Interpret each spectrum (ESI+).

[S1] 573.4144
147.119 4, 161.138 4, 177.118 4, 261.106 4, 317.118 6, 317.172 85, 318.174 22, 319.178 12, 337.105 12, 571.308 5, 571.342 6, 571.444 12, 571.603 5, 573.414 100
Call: Tentative composition C35H57O6+. A better scan would help confirm this. Retention time: 520 s.

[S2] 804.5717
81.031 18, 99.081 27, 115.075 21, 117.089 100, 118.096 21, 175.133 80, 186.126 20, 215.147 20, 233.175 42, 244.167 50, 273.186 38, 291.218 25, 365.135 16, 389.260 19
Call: Fragments with one fitting formula: 99.081 C6H11O+. Formula: undetermined. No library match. Retention time: 522 s.

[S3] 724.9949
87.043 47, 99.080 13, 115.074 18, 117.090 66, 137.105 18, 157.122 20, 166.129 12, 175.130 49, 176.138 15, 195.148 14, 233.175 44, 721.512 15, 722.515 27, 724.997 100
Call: Fragments with one fitting formula: 157.122 C9H17O2+. Formula: undetermined. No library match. Retention time: 518 s.

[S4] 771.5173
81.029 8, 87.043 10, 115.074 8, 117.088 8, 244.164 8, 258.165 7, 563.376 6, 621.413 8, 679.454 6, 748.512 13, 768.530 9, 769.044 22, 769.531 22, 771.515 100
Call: Fragments with one fitting formula: 87.043 C4H7O2+. Formula: undetermined. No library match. Retention time: 521 s.

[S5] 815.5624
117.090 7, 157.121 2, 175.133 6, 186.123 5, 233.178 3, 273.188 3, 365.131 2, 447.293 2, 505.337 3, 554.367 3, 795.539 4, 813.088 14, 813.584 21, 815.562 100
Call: Tentative composition C42H82NNaO10P+. The selected precursor is its M+1 isotope peak. Retention time: 522 s.

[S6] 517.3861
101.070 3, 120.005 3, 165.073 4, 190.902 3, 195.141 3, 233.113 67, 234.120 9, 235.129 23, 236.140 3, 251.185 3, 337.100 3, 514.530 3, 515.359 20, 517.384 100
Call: Tentative composition C30H54NaO5+. This ion alone may not settle the call. Retention time: 526 s.

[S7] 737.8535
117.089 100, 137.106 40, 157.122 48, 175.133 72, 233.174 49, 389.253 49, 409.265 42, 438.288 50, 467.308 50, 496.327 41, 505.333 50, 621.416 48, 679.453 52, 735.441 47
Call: Formula: undetermined. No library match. Retention time: 519 s.

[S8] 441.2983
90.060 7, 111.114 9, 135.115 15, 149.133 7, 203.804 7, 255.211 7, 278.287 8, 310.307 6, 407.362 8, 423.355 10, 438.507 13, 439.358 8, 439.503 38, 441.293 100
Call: Fragments with one fitting formula: 149.133 C11H17+. Formula: undetermined. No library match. Retention time: 520 s.

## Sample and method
Species: Homo sapiens
Mass spectrometer: maXis
Material: feces
Title: Danone fermentation study
Keywords: fecal, fermentation, fermented foods
